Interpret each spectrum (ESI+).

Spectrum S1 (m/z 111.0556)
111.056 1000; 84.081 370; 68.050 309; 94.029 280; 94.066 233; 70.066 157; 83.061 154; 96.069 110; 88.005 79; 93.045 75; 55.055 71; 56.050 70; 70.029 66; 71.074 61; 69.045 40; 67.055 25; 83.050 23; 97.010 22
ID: Losses from the precursor: NH3 to 94.029, H2O to 93.045, CO to 83.061, HNCO to 68.050. By mass alone: 94.029 C5H4NO+, 93.045 C5H5N2+, 83.061 C4H7N2+, 83.050 C5H7O+, 70.029 C3H4NO+, 69.045 C3H5N2+, 68.050 C4H6N+, 67.055 C5H7+, 56.050 C3H6N+, 55.055 C4H7+. Elutes at 2.0 min.

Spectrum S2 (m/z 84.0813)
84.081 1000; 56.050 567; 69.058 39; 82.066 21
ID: C5H10N+; most likely C5H9N as [M+H]+. No structure assigned. Confidence 0.73. Elutes at 2.3 min.
Peak formulas, by exact mass: 84.081 precursor; 56.050 C3H6N+ (C2H4 lost)
Chance of each structure for C5H9N [M+H]+: Pentanenitrile, CCCCC#N 0.13; N-ethylcyclopropen-1-amine, CCNC1=CC1 0.04; not listed 0.83

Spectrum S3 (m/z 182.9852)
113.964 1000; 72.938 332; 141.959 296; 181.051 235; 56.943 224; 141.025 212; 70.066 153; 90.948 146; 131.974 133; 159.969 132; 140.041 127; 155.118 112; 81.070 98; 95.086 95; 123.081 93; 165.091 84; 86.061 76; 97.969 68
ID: Probably not a sample metabolite as such: iron adduct ion, FeC5H7N2O2+. Confidence 0.91. Elutes at 1.9 min.

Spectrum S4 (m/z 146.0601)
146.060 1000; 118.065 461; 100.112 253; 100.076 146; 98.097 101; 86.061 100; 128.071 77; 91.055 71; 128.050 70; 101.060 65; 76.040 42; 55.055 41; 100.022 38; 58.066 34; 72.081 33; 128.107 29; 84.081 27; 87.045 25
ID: The ion is C9H8NO+. Elutes at 2.4 min.

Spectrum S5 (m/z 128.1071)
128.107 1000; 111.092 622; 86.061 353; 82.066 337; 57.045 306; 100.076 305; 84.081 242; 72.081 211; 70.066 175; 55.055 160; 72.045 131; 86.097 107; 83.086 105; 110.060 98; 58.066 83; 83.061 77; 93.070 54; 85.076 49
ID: The ion is C7H14NO+. Confidence 1.00. Elutes at 2.0 min.
Peak formulas, by exact mass: 128.107 precursor; 100.076 C5H10NO+ (C2H4 lost); 93.070 C7H9+ (H2O + NH3 lost); 86.097 C5H12N+ (C2H2O lost); 86.061 C4H8NO+ (C3H6 lost); 84.081 C5H10N+ (C2H4O lost); 83.086 C6H11+ (CH3NO lost); 82.066 C5H8N+ (C2H6O lost); 72.081 C4H10N+ (C3H4O lost); 72.045 C3H6NO+ (C4H8 lost); 70.066 C4H8N+ (C3H6O lost); 58.066 C3H8N+ (C4H6O lost); 55.055 C4H7+ (C3H7NO lost)

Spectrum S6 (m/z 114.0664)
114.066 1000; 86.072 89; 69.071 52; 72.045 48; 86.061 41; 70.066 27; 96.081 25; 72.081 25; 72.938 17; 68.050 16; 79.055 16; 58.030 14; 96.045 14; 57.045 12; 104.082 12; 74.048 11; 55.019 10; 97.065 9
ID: The ion is C4H8N3O+. Elutes at 1.8 min.

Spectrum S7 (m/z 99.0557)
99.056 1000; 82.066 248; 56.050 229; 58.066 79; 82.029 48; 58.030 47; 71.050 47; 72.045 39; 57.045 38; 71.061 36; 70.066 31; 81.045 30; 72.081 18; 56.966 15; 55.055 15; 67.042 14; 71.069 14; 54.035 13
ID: C4H7N2O+; most likely C4H6N2O as [M+H]+. No structure assigned. Confidence 0.85. Elutes at 2.4 min.
Peak formulas, by exact mass: 99.056 precursor; 82.029 C4H4NO+ (NH3 lost); 81.045 C4H5N2+ (H2O lost); 72.045 C3H6NO+ (HCN lost); 71.061 C3H7N2+ (CO lost); 58.030 C2H4NO+ (C2H3N lost); 57.045 C2H5N2+ (C2H2O lost); 56.050 C3H6N+ (HNCO lost); 54.035 C3H4N+ (CH3NO lost)

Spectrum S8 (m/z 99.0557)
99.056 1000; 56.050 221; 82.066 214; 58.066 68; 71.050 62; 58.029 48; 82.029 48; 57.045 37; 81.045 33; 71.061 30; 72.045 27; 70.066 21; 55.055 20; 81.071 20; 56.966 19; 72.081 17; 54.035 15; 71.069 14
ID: C4H7N2O+; most likely C4H6N2O as [M+H]+. No structure assigned. Confidence 0.89. Elutes at 1.9 min.
Peak formulas, by exact mass: 99.056 precursor; 82.029 C4H4NO+ (NH3 lost); 81.045 C4H5N2+ (H2O lost); 72.045 C3H6NO+ (HCN lost); 71.061 C3H7N2+ (CO lost); 58.029 C2H4NO+ (C2H3N lost); 57.045 C2H5N2+ (C2H2O lost); 56.050 C3H6N+ (HNCO lost); 54.035 C3H4N+ (CH3NO lost)

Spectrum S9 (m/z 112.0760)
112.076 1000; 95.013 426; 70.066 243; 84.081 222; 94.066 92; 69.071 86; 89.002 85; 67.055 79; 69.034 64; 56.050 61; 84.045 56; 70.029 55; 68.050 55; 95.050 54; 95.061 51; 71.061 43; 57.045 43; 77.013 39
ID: C6H10NO+; most likely C6H9NO as [M+H]+. No structure assigned. Confidence 0.78. Elutes at 2.3 min.
Peak formulas, by exact mass: 112.076 precursor; 95.050 C6H7O+ (NH3 lost); 94.066 C6H8N+ (H2O lost); 84.081 C5H10N+ (CO lost); 84.045 C4H6NO+ (C2H4 lost); 70.066 C4H8N+ (C2H2O lost); 70.029 C3H4NO+ (C3H6 lost); 69.071 C5H9+ (HNCO lost); 69.034 C4H5O+ (C2H5N lost); 68.050 C4H6N+ (C2H4O lost); 67.055 C5H7+ (CH3NO lost); 56.050 C3H6N+ (C3H4O lost)

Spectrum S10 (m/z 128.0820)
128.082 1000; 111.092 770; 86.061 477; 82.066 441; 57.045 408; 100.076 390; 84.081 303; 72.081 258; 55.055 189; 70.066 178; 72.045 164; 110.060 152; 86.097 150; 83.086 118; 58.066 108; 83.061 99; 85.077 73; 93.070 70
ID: The ion is C5H10N3O+. Elutes at 1.8 min.

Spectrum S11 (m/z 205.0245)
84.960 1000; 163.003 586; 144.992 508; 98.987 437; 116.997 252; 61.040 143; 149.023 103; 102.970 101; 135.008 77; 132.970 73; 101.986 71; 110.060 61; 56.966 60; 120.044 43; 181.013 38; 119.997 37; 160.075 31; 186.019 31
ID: Probably not a sample metabolite as such: calcium adduct ion, CaC3H9N4O4+. Confidence 0.78. Elutes at 2.1 min.

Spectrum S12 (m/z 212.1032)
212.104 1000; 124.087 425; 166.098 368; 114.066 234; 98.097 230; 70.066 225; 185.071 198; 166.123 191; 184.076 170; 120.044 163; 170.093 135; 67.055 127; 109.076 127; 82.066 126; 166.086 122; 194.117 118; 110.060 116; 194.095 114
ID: Losses from the precursor: C2H2O to 170.093, CH2O2 to 166.098. Candidate ion formulas, none certain: C9H14N3O3+ (score 0.86, explains 76%). Top candidate: [M+H]+ of C9H13N3O3. If C9H14N3O3+: peaks explained: 170.093 C7H12N3O2+, 166.098 C8H12N3O+, 124.087 C6H10N3+, 120.044 C7H6NO+, 114.066 C4H8N3O+, 110.060 C6H8NO+, 109.076 C6H9N2+, 98.097 C6H12N+, 82.066 C5H8N+, 70.066 C4H8N+, 67.055 C5H7+. Elutes at 2.3 min.

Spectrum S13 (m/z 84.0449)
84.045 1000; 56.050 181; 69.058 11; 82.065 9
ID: C4H6NO+; most likely C4H5NO as [M+H]+. No structure assigned. Confidence 0.80. Elutes at 2.4 min.
Peak formulas, by exact mass: 84.045 precursor; 56.050 C3H6N+ (CO lost)

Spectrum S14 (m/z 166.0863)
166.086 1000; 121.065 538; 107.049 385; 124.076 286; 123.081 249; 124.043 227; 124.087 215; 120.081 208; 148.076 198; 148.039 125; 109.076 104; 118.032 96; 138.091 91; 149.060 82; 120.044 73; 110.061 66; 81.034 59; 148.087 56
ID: C9H12NO2+; most likely C9H11NO2 as [M+H]+. No structure assigned. Confidence 0.78. Elutes at 1.7 min.
Peak formulas, by exact mass: 166.086 precursor; 149.060 C9H9O2+ (NH3 lost); 148.076 C9H10NO+ (H2O lost); 138.091 C8H12NO+ (CO lost); 124.076 C7H10NO+ (C2H2O lost); 123.081 C8H11O+ (HNCO lost); 121.065 C8H9O+ (CH3NO lost); 120.081 C8H10N+ (CH2O2 lost); 120.044 C7H6NO+ (C2H6O lost); 110.061 C6H8NO+ (C3H4O lost); 107.049 C7H7O+ (C2H5NO lost); 81.034 C5H5O+ (C4H7NO lost)

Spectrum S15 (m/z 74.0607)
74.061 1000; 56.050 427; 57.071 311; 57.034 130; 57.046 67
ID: Tentative composition C3H8NO+. Confidence 0.89. Elutes at 2.3 min.
Peak formulas, by exact mass: 74.061 precursor; 57.034 C3H5O+ (NH3 lost); 56.050 C3H6N+ (H2O lost)
Chance of each structure for C3H7NO [M+H]+: 2-aminoprop-2-en-1-ol, C=C(N)CO 0.15; N-Methylacetamide, CNC(C)=O 0.11; Propanamide, CCC(N)=O 0.09; 3-aminoprop-2-en-1-ol, NC=CCO 0.08; Aminoacetone, CC(=O)CN 0.07; not listed 0.50

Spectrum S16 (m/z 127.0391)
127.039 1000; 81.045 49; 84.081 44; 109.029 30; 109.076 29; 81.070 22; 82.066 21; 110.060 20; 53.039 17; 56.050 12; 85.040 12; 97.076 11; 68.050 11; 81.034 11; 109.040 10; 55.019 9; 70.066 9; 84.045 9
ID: Losses from the precursor: H2O to 109.029, CH2O2 to 81.034, C2H2O3 to 53.039. By mass alone: 109.029 C6H5O2+, 85.040 C3H5N2O+, 81.045 C4H5N2+, 81.034 C5H5O+, 55.019 C3H3O+, 53.039 C4H5+. Elutes at 2.2 min.

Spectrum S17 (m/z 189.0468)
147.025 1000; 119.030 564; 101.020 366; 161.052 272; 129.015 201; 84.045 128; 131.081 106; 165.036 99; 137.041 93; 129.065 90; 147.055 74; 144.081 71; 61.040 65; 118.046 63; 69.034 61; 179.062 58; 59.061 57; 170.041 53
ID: Losses from the precursor: CO to 161.052. Elutes at 2.1 min.

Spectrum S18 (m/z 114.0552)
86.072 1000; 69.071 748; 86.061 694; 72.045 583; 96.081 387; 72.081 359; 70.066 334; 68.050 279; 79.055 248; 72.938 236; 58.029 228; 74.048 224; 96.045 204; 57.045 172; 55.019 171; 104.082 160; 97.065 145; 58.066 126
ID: C5H8NO2+; most likely C5H7NO2 as [M+H]+. No structure assigned. Elutes at 1.8 min.

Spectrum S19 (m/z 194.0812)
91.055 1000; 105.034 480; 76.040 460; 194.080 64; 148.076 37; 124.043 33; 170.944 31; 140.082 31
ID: [M+H]+ of C10H11NO3; a weak lead is Phenylacetylglycine, O=C(O)CNC(=O)Cc1ccccc1 or something close to it. Confidence 0.52. Elutes at 1.8 min.
Peak formulas, by exact mass: 194.080 precursor; 105.034 C7H5O+ (C3H7NO2 lost); 91.055 C7H7+ (C3H5NO3 lost); 76.040 C2H6NO2+ (C8H6O lost)
Chance of each structure for C10H11NO3 [M+H]+: Phenylacetylglycine, O=C(O)CNC(=O)Cc1ccccc1 0.36; not listed 0.64

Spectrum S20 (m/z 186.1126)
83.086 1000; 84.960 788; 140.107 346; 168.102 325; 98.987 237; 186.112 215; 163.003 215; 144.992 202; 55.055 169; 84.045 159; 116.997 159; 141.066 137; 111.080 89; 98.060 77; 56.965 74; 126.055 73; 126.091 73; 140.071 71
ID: C9H16NO3+; most likely C9H15NO3 as [M+H]+. No structure assigned. Class: Carboxylic acids and derivatives. Confidence 0.82. Elutes at 2.3 min.
Peak formulas, by exact mass: 186.112 precursor; 168.102 C9H14NO2+ (H2O lost); 140.107 C8H14NO+ (CH2O2 lost); 140.071 C7H10NO2+ (C2H6O lost); 126.091 C7H12NO+ (C2H4O2 lost); 126.055 C6H8NO2+ (C3H8O lost); 111.080 C7H11O+ (C2H5NO2 lost); 98.060 C5H8NO+ (C4H8O2 lost); 84.045 C4H6NO+ (C5H10O2 lost); 83.086 C6H11+ (C3H5NO3 lost); 55.055 C4H7+ (C5H9NO3 lost)

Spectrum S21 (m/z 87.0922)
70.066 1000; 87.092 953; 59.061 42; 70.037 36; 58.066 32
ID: C4H11N2+; most likely C4H10N2 as [M+H]+. No structure assigned. Confidence 0.87. Elutes at 2.3 min.
Peak formulas, by exact mass: 87.092 precursor; 70.066 C4H8N+ (NH3 lost); 59.061 C2H7N2+ (C2H4 lost)

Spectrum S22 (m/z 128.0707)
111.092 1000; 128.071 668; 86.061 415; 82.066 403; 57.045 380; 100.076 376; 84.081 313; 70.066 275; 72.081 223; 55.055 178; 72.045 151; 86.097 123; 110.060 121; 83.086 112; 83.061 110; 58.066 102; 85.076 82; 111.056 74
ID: The ion is C6H10NO2+. Confidence 1.00. Elutes at 2.4 min.
Peak formulas, by exact mass: 128.071 precursor; 110.060 C6H8NO+ (H2O lost); 100.076 C5H10NO+ (CO lost); 86.061 C4H8NO+ (C2H2O lost); 84.081 C5H10N+ (CO2 lost); 82.066 C5H8N+ (CH2O2 lost); 72.081 C4H10N+ (C2O2 lost); 72.045 C3H6NO+ (C3H4O lost); 70.066 C4H8N+ (C2H2O2 lost); 58.066 C3H8N+ (C3H2O2 lost); 55.055 C4H7+ (C2H3NO2 lost)
Chance of each structure: N-Isobutyrylglycine, CC(C)C(=O)NCC(=O)O as [M+H-H2O]+ 0.11; N-butyrylglycine, CCCC(=O)NCC(=O)O as [M+H-H2O]+ 0.04; Baikiain, O=C(O)C1CC=CCN1 as [M+H]+ 0.03; not listed 0.82

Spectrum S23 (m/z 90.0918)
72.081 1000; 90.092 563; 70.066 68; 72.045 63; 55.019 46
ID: [M+H]+ of C4H11NO; best candidate, uncertain: Dimethylethanolamine, CN(C)CCO. Class: Organonitrogen compounds. Confidence 0.66. Elutes at 2.1 min.
Peak formulas, by exact mass: 90.092 precursor; 72.081 C4H10N+ (H2O lost)
Chance of each structure for C4H11NO [M+H]+: Dimethylethanolamine, CN(C)CCO 0.66; not listed 0.34

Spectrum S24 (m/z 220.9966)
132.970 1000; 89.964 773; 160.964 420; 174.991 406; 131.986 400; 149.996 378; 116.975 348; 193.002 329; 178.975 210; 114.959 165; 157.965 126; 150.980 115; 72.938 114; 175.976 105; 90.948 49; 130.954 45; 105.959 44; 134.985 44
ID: Likely inorganic or metal-containing ion. Confidence 0.80. Elutes at 1.7 min.

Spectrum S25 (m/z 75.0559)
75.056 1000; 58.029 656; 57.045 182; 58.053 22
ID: Tentative composition C2H7N2O+. Confidence 0.83. Elutes at 2.3 min.
Peak formulas, by exact mass: 75.056 precursor; 58.029 C2H4NO+ (NH3 lost); 57.045 C2H5N2+ (H2O lost)
Chance of each structure for C2H6N2O [M+H]+: Acethydrazide, CC(=O)NN 0.18; 1-hydroxyaziridin-2-amine, NC1CN1O 0.12; Methylurea, CNC(N)=O 0.06; 3-aminoaziridin-2-ol, NC1NC1O 0.06; not listed 0.58

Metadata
MS platform: Q Exactive Plus
Sample: method: positive mode, Q Exactive Plus; material: carnitine standard; run type: standard
Project: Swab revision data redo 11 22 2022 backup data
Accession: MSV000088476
